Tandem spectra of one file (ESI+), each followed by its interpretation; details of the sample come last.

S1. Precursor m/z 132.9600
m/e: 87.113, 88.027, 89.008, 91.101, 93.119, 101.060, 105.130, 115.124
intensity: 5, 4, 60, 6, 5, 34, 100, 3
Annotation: Reads as inorganic or metal-containing ion. This scan alone may not settle the call. Estimated probability 0.78. RT = 658 s

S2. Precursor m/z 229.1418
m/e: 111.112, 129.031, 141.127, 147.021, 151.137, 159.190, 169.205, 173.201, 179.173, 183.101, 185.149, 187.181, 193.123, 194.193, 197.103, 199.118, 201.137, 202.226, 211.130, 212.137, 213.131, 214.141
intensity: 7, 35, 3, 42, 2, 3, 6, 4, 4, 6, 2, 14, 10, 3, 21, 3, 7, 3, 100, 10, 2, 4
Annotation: Ion formula C12H21O4+; adduct and structure open. This scan alone may not settle the call. Much of the strong signal is not assigned to this ion. RT = 659 s

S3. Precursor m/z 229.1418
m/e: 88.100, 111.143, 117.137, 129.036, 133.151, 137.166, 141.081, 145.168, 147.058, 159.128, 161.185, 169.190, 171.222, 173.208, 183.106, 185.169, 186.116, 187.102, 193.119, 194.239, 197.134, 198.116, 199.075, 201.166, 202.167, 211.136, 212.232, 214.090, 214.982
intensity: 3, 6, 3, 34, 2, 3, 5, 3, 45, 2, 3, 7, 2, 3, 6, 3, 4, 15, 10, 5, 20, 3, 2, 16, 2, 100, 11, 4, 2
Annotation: Tentative composition C12H21O4+. This scan alone may not settle the call. Much of the strong signal is not assigned to this ion. RT = 659 s

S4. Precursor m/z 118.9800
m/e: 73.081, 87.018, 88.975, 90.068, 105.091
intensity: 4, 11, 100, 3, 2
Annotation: Reads as inorganic or metal-containing ion. This scan alone may not settle the call. Estimated probability 0.78. RT = 659 s

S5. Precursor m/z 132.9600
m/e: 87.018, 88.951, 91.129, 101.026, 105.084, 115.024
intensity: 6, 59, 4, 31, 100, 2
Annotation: Reads as inorganic or metal-containing ion. This scan alone may not settle the call. Estimated probability 0.78. RT = 660 s

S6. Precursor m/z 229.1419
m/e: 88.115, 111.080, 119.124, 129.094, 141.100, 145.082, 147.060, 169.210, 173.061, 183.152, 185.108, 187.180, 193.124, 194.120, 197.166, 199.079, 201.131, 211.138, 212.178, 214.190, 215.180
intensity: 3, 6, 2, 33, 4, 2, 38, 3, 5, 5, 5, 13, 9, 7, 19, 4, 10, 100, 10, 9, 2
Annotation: Ion formula C12H21O4+; adduct and structure open. This scan alone may not settle the call. Much of the strong signal is not assigned to this ion. RT = 660 s

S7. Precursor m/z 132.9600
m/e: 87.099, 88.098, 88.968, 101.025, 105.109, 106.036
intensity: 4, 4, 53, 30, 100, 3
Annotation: Reads as inorganic or metal-containing ion. This scan alone may not settle the call. Estimated probability 0.78. RT = 661 s

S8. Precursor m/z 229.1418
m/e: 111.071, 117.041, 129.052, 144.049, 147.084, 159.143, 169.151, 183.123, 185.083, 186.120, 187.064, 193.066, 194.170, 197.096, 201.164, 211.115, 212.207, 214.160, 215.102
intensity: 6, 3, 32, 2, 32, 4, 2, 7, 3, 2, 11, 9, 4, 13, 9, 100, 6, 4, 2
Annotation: Tentative composition C12H21O4+. This scan alone may not settle the call. Much of the strong signal is not assigned to this ion. RT = 661 s

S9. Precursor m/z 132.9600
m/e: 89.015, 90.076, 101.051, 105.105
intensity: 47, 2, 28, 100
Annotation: Reads as inorganic or metal-containing ion. This scan alone may not settle the call. Estimated probability 0.78. RT = 662 s

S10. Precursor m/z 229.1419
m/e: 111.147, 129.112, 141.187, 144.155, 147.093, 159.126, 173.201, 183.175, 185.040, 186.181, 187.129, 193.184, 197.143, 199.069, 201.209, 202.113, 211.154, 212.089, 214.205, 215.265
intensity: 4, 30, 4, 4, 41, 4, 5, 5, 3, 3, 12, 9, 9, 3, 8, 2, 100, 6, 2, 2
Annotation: Tentative composition C12H21O4+. This scan alone may not settle the call. Much of the strong signal is not assigned to this ion. RT = 663 s

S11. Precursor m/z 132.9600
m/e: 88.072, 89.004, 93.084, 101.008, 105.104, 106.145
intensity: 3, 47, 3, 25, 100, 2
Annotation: Reads as inorganic or metal-containing ion. This scan alone may not settle the call. Estimated probability 0.78. RT = 663 s

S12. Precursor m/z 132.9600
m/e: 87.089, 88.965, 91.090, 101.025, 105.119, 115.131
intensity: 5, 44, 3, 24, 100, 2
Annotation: Reads as inorganic or metal-containing ion. This scan alone may not settle the call. Estimated probability 0.78. RT = 664 s

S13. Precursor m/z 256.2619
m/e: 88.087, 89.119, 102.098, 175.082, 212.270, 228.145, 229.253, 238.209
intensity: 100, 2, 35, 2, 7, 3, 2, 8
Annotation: Ion formula C16H34NO+; adduct and structure open. Class: Fatty Acyls. This scan alone may not settle the call. Estimated probability 0.92. RT = 666 s

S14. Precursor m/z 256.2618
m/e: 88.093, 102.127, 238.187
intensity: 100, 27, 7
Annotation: Ion formula C16H34NO+; adduct and structure open. This scan alone may not settle the call. RT = 667 s

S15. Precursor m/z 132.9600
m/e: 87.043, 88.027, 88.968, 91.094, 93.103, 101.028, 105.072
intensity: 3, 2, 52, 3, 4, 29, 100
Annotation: Reads as inorganic or metal-containing ion. This scan alone may not settle the call. Estimated probability 0.78. RT = 667 s

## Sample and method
MS platform: LTQ Orbitrap Velos (Thermo Scientific)
Run type: pooled QC
Data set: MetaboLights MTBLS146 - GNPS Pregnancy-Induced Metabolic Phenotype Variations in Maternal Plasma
